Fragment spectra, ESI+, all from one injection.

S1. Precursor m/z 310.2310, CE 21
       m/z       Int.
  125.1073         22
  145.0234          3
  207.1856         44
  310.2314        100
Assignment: Best ion formula, uncertain: C17H32N3S+. Retention time: 27.0 min.
Annotated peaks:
125.1073 C7H13N2+
207.1856 C13H23N2+
310.2314 C17H32N3S+ precursor
Structure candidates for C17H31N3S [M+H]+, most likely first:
14% N,N'-dicyclohexylthiomorpholine-4-carboximidamide, C1CCC(N=C(NC2CCCCC2)N2CCSCC2)CC1
86% none of these

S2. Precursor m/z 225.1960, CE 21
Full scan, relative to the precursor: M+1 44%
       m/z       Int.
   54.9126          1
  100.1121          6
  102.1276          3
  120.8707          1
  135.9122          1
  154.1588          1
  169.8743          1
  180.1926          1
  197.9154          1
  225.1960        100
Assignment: No formula scored well. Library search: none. Retention time: 27.0 min.

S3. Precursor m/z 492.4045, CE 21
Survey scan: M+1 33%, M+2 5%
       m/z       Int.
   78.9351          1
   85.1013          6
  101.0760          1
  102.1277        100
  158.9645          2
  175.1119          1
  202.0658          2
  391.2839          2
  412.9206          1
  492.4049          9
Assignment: [M+H]+ of C30H53NO4; best candidate, uncertain: CCCCCCNC(=O)CCC(C)C1CCC2C3C(O)CC4CC(O)CCC4(C)C3CC(O)C12C. Retention time: 27.0 min.
Annotated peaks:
85.1013 C6H13+
102.1277 C6H16N+
492.4049 C30H54NO4+ precursor
Structure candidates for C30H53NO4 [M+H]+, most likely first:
51% CCCCCCNC(=O)CCC(C)C1CCC2C3C(O)CC4CC(O)CCC4(C)C3CC(O)C12C
4% CCCCCCNC(=O)CCC(C)C1CCC2C3C(O)C(O)C4CC(O)CCC4(C)C3CCC12C (in silico)
45% none of these

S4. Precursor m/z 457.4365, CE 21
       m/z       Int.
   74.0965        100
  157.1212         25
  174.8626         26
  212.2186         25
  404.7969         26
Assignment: Best ion formula, uncertain: C27H57N2O3+. This scan alone may not settle the call. Retention time: 27.0 min.

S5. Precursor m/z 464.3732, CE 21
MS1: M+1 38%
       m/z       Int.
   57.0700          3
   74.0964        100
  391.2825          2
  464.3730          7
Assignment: Best ion formula, uncertain: C28H50NO4+. Retention time: 27.0 min.
Annotated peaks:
74.0964 C4H12N+
464.3730 C28H50NO4+ precursor

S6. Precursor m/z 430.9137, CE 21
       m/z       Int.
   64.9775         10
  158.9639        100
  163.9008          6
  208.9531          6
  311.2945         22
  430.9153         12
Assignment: Reads as inorganic or metal-containing ion. The spectrum may be mixed. Retention time: 27.0 min.

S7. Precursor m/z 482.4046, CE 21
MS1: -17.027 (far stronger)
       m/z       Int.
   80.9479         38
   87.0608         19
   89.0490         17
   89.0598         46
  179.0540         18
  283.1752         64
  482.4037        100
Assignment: Likely formula C25H52O7 ([M+NH4]+, ion C25H56NO7+). Likely class: Organooxygen compounds. This scan alone may not settle the call. Retention time: 27.0 min.
Annotated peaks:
283.1752 C12H27O7+
482.4037 C25H56NO7+ precursor
Structure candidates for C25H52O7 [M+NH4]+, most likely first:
25% CCCCCCCCCCCCCOCCOCCOCCOCCOCCOCCO
5% CCCCCCCCCCCC(C)OCCOCCOCCOCCOCCOCCO (in silico)
70% none of these

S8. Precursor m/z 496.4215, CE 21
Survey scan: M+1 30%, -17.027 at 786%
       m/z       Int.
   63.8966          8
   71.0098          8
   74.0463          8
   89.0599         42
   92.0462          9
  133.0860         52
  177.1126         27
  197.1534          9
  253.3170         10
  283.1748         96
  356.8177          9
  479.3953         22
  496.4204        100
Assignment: Likely formula C26H54O7 ([M+NH4]+, ion C26H58NO7+). Retention time: 27.0 min.
Annotated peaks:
197.1534 C12H21O2+
283.1748 C12H27O7+
479.3953 C26H55O7+
496.4204 C26H58NO7+ precursor
Structure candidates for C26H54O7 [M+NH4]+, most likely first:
30% 3,6,9,12,15,18-Hexaoxadotriacontan-1-ol, CCCCCCCCCCCCCCOCCOCCOCCOCCOCCOCCO
7% CCCCCCCCCCCCC(C)OCCOCCOCCOCCOCCOCCO (in silico)
63% none of these

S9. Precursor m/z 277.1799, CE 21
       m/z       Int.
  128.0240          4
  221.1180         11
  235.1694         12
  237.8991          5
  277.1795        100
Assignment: Best ion formula, uncertain: C17H25O3+. The spectrum may be mixed. Retention time: 27.0 min.
Annotated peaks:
221.1180 C13H17O3+
235.1694 C15H23O2+
277.1795 C17H25O3+ precursor

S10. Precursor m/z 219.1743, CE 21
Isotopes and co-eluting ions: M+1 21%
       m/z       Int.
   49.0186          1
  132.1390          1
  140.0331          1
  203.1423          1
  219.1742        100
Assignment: Best ion formula, uncertain: C15H23O+. Retention time: 27.0 min.

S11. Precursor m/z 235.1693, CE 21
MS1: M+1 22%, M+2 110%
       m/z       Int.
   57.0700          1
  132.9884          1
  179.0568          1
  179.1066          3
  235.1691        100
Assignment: Likely formula C15H22O2 ([M+H]+, ion C15H23O2+). Retention time: 27.0 min.
Annotated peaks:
57.0700 C4H9+
179.1066 C11H15O2+
235.1691 C15H23O2+ precursor
Structure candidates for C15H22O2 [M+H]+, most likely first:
18% 3,5-Ditert-butyl-4-hydroxybenzaldehyde, CC(C)(C)c1cc(C=O)cc(C(C)(C)C)c1O
11% 3,5-Di-tert-butylsalicylaldehyde, CC(C)(C)c1cc(C=O)c(O)c(C(C)(C)C)c1
5% butan-2-yl 4-tert-butylbenzoate, CCC(C)OC(=O)c1ccc(C(C)(C)C)cc1
66% none of these

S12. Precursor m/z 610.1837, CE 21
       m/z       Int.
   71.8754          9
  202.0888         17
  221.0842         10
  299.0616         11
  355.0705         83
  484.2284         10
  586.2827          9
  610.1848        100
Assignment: Reads as siloxane background ion. This scan alone may not settle the call. Retention time: 27.0 min.

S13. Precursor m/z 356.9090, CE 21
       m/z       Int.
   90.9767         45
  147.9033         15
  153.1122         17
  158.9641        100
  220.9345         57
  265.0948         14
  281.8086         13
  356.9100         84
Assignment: Reads as inorganic or metal-containing ion. Retention time: 27.0 min.

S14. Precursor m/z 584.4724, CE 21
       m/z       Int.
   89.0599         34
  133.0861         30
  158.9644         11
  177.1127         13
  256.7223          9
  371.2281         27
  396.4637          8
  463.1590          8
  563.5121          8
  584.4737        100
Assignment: [M+NH4]+ of C30H62O9; a weak lead is CCCCCCCCCCCCCCOCCOCCOCCOCCOCCOCCOCCOCCO or something close to it. Likely class: Organooxygen compounds. Retention time: 27.0 min.
Annotated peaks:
89.0599 C4H9O2+
133.0861 C6H13O3+
177.1127 C8H17O4+
371.2281 C16H35O9+
584.4737 C30H66NO9+ precursor
Structure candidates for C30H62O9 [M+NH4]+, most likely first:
49% CCCCCCCCCCCCCCOCCOCCOCCOCCOCCOCCOCCOCCO
51% none of these

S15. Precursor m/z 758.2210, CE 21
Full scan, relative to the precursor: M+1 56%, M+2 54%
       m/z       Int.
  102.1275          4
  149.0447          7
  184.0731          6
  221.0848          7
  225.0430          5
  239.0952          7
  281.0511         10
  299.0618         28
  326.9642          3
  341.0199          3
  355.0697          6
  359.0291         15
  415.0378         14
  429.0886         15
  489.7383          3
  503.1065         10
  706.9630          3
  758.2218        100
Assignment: No formula scored well. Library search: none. Retention time: 27.0 min.

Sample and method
Sample origin: Homo sapiens; human cytomegalovirus
Acquired on: Thermo Orbitrap Exploris 240
Sample: treatment: HCMV infection with vehicle (water); time: 72 hours post infection; method: positive mode, reversed phase C18; strain: primary human foreskin fibroblasts (HFF); material: cultured primary fibroblast cells; chromatography: Reversed phase; Phenomenex Kinetex C18 (100 x 2.1mm,2.6um)
Study: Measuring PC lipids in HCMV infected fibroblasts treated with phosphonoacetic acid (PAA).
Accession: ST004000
